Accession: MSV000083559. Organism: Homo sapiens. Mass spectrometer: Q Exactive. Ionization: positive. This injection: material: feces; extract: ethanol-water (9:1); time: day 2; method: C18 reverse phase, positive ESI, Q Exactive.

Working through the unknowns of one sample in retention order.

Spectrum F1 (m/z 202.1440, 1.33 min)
168.0363 100
97.0649 69 C6H9O+
159.0311 60
125.0597 52 C7H9O2+
137.0179 47
137.0599 43
95.0859 40 C7H11+
109.0648 34 C7H9O+
81.0702 30 C6H9+
123.0802 30 C8H11O+
137.0962 27 C9H13O+
143.0706 27 C7H11O3+
95.0493 27 C6H7O+
131.9743 26
56.9653 25
155.9747 23
111.0805 22 C7H11O+
141.0912 22 C8H13O2+
155.1064 21 C9H15O2+
114.0551 21
99.0444 21 C5H7O2+
71.0495 20 C4H7O+
165.0919 20
119.0857 19 C9H11+
83.0494 19 C5H7O+
127.0761 13 C7H11O2+
167.1069 13 C10H15O2+
177.9567 13
146.0234 12
99.0808 12 C6H11O+
93.0699 12 C7H9+
142.0495 11
160.0609 11
84.9600 11
161.0962 11
184.1330 10 C10H18NO2+
What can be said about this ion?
Tentative composition C10H20NO3+.

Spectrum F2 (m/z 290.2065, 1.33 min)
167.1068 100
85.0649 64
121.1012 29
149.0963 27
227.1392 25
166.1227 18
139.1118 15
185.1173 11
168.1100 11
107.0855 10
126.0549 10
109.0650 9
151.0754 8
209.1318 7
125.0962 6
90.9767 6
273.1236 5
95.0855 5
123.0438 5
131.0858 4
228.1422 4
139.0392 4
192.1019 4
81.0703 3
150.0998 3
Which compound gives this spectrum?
Tentative formulas, best first: C13H28N3O4+ (86% of fragment height). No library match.

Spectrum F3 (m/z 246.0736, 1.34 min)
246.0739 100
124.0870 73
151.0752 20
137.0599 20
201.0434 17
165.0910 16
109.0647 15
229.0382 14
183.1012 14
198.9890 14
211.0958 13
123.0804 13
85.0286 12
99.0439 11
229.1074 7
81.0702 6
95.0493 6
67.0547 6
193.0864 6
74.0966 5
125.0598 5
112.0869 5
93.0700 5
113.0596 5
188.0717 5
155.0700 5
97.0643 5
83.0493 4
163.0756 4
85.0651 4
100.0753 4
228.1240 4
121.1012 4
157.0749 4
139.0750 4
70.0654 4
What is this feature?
Tentative composition C11H13NNaO4+. A better scan would help confirm this.

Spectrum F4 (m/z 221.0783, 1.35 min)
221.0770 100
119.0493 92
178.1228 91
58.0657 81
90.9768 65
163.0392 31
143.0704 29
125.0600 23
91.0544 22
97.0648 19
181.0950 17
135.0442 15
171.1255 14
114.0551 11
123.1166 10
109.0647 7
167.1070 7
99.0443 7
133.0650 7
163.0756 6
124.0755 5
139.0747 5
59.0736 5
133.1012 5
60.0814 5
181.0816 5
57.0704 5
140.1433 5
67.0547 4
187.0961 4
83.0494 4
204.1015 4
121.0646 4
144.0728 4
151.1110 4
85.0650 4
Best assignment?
Ion C10H14NaO4+, likely [M+Na]+ of C10H14O4; structure open.

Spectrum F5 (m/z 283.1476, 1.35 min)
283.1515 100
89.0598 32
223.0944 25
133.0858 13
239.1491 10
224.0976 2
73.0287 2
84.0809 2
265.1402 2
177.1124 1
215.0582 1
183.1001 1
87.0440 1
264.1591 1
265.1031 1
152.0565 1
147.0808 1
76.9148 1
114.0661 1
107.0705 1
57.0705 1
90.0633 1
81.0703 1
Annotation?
Low-mass fragments fit 89.0598 C4H9O2+, 84.0809 C5H10N+, 73.0287 C3H5O2+. Often a marker: 89.0598 (polyethylene glycol unit); isomers are possible. Formula: undetermined. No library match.

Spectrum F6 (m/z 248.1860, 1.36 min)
195.1016 100
86.0966 71
167.1068 55 C10H15O2+
125.0962 50 C8H13O+
124.0870 41
85.0649 39 C5H9O+
213.1118 28
153.0910 28 C9H13O2+
141.0547 26
185.1174 23 C10H17O3+
135.0804 22 C9H11O+
121.1014 19 C9H13+
161.0958 19
107.0857 18 C8H11+
128.0705 17
149.0962 16 C10H13O+
109.0648 14 C7H9O+
171.1015 14 C9H15O3+
167.0705 13
111.0805 13 C7H11O+
196.1046 13
81.0701 13 C6H9+
178.0864 13
69.0339 12 C4H5O+
177.0913 12
97.1014 12 C7H13+
95.0493 12 C6H7O+
188.0707 11
201.0432 11
85.0284 10 C4H5O2+
129.0546 6 C6H9O3+
95.0854 6 C7H11+
231.1224 6
229.0386 6
69.0703 6 C5H9+
139.0756 5
What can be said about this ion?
Ion formula C12H26NO4+; adduct and structure open.

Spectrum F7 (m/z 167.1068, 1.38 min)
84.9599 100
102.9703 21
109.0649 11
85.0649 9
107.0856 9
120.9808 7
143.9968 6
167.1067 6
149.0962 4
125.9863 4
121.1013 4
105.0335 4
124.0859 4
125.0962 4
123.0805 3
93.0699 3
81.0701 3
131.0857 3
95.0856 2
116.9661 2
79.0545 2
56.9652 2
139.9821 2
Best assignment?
Ion C10H15O2+, likely [M+H]+ of C10H14O2; structure open. Some main peaks are unassigned, so the spectrum may be mixed.

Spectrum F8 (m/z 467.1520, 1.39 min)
467.1525 100 C20H28NaO11+ precursor
181.0497 26 C9H9O4+
155.0704 9 C8H11O3+
465.3054 6
85.0288 5 C4H5O2+
Annotation?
Tentative composition C20H28NaO11+. A better scan would help confirm this.
Ranked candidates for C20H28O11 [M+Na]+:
- 0.10 C=CC1C(OC2OC(CO)C(O)C(O)C2O)OC=C(C(=O)OC)C1C=CCC(=O)OC
- 0.90 not listed

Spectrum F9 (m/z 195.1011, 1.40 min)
195.1015 100 C11H15O3+ precursor
135.0440 88 C8H7O2+
89.0598 82
149.0962 40 C10H13O+
107.0857 37 C8H11+
177.0909 35 C11H13O2+
58.0656 32
93.0700 31 C7H9+
135.0806 25 C9H11O+
131.0857 24 C10H11+
150.0907 20
133.0862 18
149.0123 18
137.0600 16 C8H9O2+
113.9636 15
178.0850 12
121.1013 12 C9H13+
153.0915 12 C9H13O2+
73.0287 10 C3H5O2+
109.0647 10 C7H9O+
133.1009 9 C10H13+
149.9620 9
164.0347 9
136.0473 8
177.0073 8
159.0805 8 C11H11O+
136.0756 7
172.9773 7
170.9731 7
91.0543 7 C7H7+
105.0698 7 C8H9+
107.0489 6 C7H7O+
56.9654 6
152.1069 5
131.0012 5
138.0664 5
Which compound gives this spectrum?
Ion C11H15O3+, likely [M+H]+ of C11H14O3; structure open.

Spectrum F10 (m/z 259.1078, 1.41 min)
153.0660 100 C7H9N2O2+
259.1078 41 C14H15N2O3+ precursor
109.0651 8 C7H9O+
99.0440 8 C5H7O2+
95.0492 7 C6H7O+
153.0913 7
154.0692 7
81.0702 7 C6H9+
224.1646 4
97.0648 3
165.0912 3
223.1323 3
121.0647 3
83.0493 3
71.0495 3
96.0807 3
207.1012 3
139.0756 3
169.0860 3
123.0799 3
225.1113 3
107.0855 2
195.1022 2
93.0698 2
241.1426 2
141.0910 2
151.0750 2
240.1222 2
85.0651 2
What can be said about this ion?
Ion C14H15N2O3+, likely [M+H]+ of C14H14N2O3; structure open.

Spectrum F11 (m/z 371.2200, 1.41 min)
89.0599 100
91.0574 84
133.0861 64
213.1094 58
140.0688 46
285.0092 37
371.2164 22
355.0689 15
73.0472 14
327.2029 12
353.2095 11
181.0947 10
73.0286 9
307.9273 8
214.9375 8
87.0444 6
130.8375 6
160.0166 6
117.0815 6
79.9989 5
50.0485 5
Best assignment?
Losses from the precursor: H2O to 353.2095. Low-mass fragments fit 89.0599 C4H9O2+, 87.0444 C4H7O2+, 73.0286 C3H5O2+. Often a marker: 89.0599 (polyethylene glycol unit); isomers are possible. Formula: undetermined. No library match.

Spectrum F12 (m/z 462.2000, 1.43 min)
133.0649 100 C9H9O+
129.0547 84 C6H9O3+
167.0704 30 C9H11O3+
265.1075 30 C14H17O5+
235.0967 27 C13H15O4+
81.0339 25 C5H5O+
205.0855 20 C12H13O3+
99.0441 19 C5H7O2+
69.0339 18 C4H5O+
85.0286 13 C4H5O2+
247.0970 10 C14H15O4+
283.1176 6 C14H19O6+
359.0292 6
173.0600 6 C11H9O2+
219.1020 6 C13H15O3+
97.0288 5 C5H5O2+
187.0749 5 C12H11O2+
115.0391 4 C5H7O3+
167.0578 4
266.1114 4
168.0734 3
145.0497 3
392.2483 3
404.2807 3
109.0290 3
134.0684 3
79.0965 2
Which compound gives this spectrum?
Ion C20H32NO11+, likely [M+NH4]+ of C20H28O11; structure open.

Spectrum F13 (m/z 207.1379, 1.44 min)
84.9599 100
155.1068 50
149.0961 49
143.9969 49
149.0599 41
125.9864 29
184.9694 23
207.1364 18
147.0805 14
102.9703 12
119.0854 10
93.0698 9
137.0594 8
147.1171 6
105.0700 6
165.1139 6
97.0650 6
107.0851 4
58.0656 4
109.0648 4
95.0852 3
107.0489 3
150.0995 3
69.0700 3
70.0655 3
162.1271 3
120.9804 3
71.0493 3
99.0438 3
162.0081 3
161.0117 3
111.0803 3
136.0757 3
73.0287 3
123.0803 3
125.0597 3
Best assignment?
Ion C13H19O2+, likely [M+H]+ of C13H18O2; structure open.

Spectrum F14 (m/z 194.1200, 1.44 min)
194.1176 100 C11H16NO2+ precursor
135.0441 47 C8H7O2+
89.0598 37
149.0962 14 C10H13O+
58.0656 13 C3H8N+
107.0855 11 C8H11+
135.0803 9 C9H11O+
121.1012 8 C9H13+
177.0909 8 C11H13O2+
133.0862 7
149.0125 6
141.0548 5
138.0256 4
99.0801 4 C6H11O+
177.1391 4
107.0493 4 C7H7O+
55.0185 4 C3H3O+
93.0699 3 C7H9+
59.0496 3 C3H7O+
131.0852 3 C10H11+
136.0475 3
170.9733 3
153.0910 3 C9H13O2+
109.0649 3 C7H9O+
177.0072 3
56.9654 3
107.0701 2
149.0601 2 C9H9O2+
138.0663 2
177.0547 2
133.1013 2 C10H13+
105.0699 2
119.0853 1
147.0804 1
87.0441 1
164.9848 1
Annotation?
Ion C11H16NO2+, likely [M+H]+ of C11H15NO2; structure open.

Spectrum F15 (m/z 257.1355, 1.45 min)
257.1359 100 C11H22NaO5+ precursor
210.1240 38
114.0663 25
97.0648 23 C6H9O+
96.0809 16
95.0493 10 C6H7O+
89.0598 8 C4H9O2+
239.1256 7 C11H20NaO4+
211.1269 6
139.0753 6 C8H11O2+
143.1067 6 C8H15O2+
133.0860 6 C6H13O3+
164.1184 5
239.1485 5
192.1135 5
69.0703 5 C5H9+
109.0648 5 C7H9O+
232.9283 4
99.0441 4 C5H7O2+
115.0755 4 C6H11O2+
95.0855 4 C7H11+
212.0370 2
123.0803 2 C8H11O+
140.0683 2
177.0900 2
197.1181 2 C11H17O3+
179.1069 2 C11H15O2+
81.0700 2 C6H9+
107.0859 2 C8H11+
221.1176 2
211.1809 2
113.9636 2
93.0698 2 C7H9+
137.0964 2 C9H13O+
121.0651 2 C8H9O+
84.9597 2
Annotation?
Tentative composition C11H22NaO5+. A better scan would help confirm this.
